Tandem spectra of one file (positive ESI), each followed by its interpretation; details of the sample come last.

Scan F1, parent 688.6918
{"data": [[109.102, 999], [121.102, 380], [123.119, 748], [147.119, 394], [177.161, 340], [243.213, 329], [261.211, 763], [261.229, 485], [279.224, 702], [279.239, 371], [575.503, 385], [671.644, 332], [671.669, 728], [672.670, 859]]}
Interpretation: Losses from the precursor: NH3 to 671.669. By mass alone: 109.102 C8H13+. It comes off at 587 s. CE 20.

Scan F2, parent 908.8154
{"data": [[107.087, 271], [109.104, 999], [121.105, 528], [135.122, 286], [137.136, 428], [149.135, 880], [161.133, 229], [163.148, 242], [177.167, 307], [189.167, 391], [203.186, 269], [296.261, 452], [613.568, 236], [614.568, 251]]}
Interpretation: Ion formula probably C63H106NO2+. A better scan would help confirm this. Some main peaks are unassigned, so the spectrum may be mixed. It comes off at 579 s. CE 20.

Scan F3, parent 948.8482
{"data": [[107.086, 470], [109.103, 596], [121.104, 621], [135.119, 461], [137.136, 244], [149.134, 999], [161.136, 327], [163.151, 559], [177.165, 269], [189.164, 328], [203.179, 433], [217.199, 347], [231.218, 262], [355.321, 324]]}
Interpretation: By mass alone: 107.086 C8H11+. It comes off at 595 s. CE 20.

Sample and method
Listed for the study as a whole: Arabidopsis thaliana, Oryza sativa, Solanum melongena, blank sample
MS platform: Waters XEVO-G2QTOF
Data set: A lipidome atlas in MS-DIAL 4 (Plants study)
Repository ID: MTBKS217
